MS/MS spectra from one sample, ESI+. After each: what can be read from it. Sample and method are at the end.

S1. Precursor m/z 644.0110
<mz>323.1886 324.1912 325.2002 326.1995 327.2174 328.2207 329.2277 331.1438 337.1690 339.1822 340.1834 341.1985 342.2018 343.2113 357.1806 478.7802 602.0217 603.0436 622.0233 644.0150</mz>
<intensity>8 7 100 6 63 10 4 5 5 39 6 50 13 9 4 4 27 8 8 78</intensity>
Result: Likely inorganic or metal-containing ion. This scan alone may not settle the call. (p = 0.77). Retention 0.1 min.

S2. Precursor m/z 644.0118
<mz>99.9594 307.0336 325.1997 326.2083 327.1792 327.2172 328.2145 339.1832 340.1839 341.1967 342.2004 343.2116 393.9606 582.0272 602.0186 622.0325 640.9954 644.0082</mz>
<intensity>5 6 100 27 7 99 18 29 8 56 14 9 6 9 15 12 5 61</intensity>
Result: Likely inorganic or metal-containing ion. This scan alone may not settle the call. (p = 0.78). Retention 0.1 min.

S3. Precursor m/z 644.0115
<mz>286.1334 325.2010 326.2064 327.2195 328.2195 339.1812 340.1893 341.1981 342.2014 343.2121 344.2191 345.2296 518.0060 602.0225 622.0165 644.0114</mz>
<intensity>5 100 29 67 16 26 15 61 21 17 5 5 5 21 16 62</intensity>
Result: Likely inorganic or metal-containing ion. This scan alone may not settle the call. (p = 0.78). Retention 0.1 min.

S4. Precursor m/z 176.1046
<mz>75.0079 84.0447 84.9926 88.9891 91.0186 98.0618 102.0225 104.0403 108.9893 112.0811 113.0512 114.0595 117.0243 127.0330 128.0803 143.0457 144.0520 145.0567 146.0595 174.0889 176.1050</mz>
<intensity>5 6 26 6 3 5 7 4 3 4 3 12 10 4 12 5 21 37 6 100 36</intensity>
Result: Low-mass fragments fit 84.0447 C4H6NO+, 75.0079 C2H3O3+. Formula: undetermined. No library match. Retention 0.3 min.

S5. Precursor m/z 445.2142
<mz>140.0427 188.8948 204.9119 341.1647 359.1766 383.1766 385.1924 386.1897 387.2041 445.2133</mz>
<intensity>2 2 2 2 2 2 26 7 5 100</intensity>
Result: Losses from the precursor: C2H4O2 to 385.1924. Formula candidates: C24H30FN2O5+ (84% of fragment height). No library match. Retention 2.5 min.

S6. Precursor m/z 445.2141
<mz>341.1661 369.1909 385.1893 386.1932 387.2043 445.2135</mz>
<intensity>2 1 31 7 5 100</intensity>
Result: Formula candidates: C24H30FN2O5+ (67% of fragment height). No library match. Retention 3.1 min.

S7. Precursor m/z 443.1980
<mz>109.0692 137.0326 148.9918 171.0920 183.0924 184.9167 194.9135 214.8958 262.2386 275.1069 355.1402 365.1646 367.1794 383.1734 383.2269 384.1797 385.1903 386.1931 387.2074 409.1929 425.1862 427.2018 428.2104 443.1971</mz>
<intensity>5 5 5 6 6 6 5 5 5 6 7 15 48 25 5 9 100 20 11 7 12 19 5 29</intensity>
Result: Losses from the precursor: H2O to 425.1862. Low-mass fragments fit 171.0920 C11H11N2+. Formula: undetermined. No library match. Retention 3.3 min.

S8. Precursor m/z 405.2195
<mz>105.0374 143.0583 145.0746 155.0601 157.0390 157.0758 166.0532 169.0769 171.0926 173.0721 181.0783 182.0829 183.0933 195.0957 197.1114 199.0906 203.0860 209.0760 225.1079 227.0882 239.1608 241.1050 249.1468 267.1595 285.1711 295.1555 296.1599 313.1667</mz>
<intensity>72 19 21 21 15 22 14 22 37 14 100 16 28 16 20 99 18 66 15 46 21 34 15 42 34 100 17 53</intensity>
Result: Low-mass fragments fit 157.0758 C10H9N2+. Formula: undetermined. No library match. Retention 3.4 min.

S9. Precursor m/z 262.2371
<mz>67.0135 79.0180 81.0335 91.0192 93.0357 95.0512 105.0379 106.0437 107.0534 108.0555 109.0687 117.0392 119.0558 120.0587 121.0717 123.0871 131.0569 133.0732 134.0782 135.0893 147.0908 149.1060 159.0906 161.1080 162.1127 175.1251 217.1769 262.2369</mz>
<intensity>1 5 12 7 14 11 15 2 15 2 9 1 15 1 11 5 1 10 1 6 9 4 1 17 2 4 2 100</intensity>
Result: Formula: undetermined. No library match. Retention 3.4 min.

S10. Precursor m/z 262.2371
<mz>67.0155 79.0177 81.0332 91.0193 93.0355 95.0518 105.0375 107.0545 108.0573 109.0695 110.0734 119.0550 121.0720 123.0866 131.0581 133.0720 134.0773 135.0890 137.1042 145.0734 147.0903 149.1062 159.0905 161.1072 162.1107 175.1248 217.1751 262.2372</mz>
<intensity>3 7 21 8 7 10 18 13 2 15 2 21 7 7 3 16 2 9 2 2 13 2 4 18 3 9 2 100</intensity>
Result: Formula: undetermined. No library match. Retention 3.4 min.

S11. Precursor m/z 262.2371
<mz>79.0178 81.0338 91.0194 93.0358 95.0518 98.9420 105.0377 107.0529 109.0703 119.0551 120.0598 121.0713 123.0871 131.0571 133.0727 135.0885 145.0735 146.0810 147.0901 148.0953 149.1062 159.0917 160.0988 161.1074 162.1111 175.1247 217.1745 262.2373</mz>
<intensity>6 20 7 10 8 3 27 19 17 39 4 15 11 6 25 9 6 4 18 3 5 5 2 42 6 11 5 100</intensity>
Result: Formula: undetermined. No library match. Retention 3.4 min.

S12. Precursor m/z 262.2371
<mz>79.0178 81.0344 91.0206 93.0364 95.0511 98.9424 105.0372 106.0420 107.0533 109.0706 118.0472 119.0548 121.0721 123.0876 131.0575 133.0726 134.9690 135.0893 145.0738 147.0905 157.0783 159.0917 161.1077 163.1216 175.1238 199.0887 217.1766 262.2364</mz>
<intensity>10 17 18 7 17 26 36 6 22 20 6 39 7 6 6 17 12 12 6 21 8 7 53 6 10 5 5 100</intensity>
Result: Formula: undetermined. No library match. Retention 3.4 min.

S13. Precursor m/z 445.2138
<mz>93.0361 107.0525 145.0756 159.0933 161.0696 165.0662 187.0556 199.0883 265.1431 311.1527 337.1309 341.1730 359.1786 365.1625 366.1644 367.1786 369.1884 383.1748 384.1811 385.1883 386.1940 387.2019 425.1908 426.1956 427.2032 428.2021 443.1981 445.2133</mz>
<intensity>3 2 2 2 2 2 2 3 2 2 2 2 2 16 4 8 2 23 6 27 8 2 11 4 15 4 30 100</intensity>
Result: Losses from the precursor: H2O to 427.2032. Low-mass fragments fit 145.0756 C9H9N2+. Formula: undetermined. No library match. Retention 3.5 min.

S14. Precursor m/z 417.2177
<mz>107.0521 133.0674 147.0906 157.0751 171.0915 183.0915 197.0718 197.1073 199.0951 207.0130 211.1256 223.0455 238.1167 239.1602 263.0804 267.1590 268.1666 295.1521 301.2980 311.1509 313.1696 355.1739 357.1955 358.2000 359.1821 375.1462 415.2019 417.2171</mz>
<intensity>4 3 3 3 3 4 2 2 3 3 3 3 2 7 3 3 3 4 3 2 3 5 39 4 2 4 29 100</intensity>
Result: Losses from the precursor: C2H4O2 to 357.1955. Low-mass fragments fit 171.0915 C11H11N2+. Formula candidates: C18H33N4O5S+ (75% of fragment height). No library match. Retention 3.6 min.

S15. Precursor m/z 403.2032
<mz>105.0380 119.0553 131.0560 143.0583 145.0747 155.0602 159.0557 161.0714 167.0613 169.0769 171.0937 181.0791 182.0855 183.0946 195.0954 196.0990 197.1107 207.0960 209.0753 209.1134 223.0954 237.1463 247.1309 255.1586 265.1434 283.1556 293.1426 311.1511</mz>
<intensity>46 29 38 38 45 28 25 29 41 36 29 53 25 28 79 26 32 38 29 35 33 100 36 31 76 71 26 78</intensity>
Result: Formula: undetermined. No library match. Retention 3.6 min.

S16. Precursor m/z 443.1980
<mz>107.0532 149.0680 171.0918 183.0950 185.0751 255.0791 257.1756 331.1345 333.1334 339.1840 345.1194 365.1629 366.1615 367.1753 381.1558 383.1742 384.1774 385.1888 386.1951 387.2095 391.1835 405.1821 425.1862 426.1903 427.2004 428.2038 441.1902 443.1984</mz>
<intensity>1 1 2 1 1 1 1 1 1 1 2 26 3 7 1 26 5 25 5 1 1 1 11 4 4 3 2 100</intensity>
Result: Losses from the precursor: H2O to 425.1862. Low-mass fragments fit 171.0918 C11H11N2+. Formula: undetermined. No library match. Retention 3.7 min.

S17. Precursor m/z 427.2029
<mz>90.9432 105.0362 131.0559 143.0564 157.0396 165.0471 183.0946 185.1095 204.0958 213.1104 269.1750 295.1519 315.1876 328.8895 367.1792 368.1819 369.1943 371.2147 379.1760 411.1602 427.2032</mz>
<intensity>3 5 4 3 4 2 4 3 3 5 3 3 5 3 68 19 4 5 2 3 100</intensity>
<ion>"" "" "" "" "C9H5N2O+" "" "" "" "" "" "" "" "" "" "C25H23N2O+ (loss of C2H4O2)" "" "" "" "" "" "precursor"</ion>
Result: Ion formula probably C27H27N2O3+. (p = 0.61). Retention 3.8 min.
Chance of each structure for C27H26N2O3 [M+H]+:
  O=C(O)CCc1c(C=C2C(=O)Nc3ccc(-c4ccccc4)cc32)[nH]c2c1CCCCC2 0.05
  O=C(O)CCc1c(C=C2C(=O)Nc3cc(-c4ccccc4)ccc32)[nH]c2c1CCCCC2 0.05
  something else 0.90

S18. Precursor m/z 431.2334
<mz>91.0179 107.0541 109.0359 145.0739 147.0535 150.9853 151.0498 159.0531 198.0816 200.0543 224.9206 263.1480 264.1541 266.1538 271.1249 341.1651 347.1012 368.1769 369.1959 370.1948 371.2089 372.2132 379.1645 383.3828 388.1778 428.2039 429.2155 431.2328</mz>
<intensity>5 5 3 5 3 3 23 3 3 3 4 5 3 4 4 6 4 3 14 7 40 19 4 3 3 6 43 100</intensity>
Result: Low-mass fragments fit 151.0498 C7H7N2O2+. Formula: undetermined. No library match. Retention 3.9 min.

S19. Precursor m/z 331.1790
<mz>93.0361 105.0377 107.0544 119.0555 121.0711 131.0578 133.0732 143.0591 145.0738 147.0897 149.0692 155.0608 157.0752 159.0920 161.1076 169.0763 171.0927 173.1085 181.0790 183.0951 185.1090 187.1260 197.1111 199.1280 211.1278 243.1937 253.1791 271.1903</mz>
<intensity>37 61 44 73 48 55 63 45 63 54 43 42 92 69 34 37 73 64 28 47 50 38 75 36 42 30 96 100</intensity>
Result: Low-mass fragments fit 169.0763 C11H9N2+, 161.1076 C10H13N2+, 159.0920 C10H11N2+, 155.0608 C10H7N2+. Formula: undetermined. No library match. Retention 4.0 min.

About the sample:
Source: Sarcophyton glaucum
MS platform: maXis
Study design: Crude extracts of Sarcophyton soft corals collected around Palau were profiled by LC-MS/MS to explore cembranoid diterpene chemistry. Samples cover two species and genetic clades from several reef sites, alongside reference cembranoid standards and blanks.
Method: C18 reverse phase, ESI positive, maXis
Extract: dichloromethane-methanol (1:1)
Latitude and longitude as deposited: 6.98 N, 134.22 E
Setting: Peleliu
Strain: S. glaucum clade F
Material: soft coral crude extract
Project: Sarcophyton coral samples from Palau
Keywords: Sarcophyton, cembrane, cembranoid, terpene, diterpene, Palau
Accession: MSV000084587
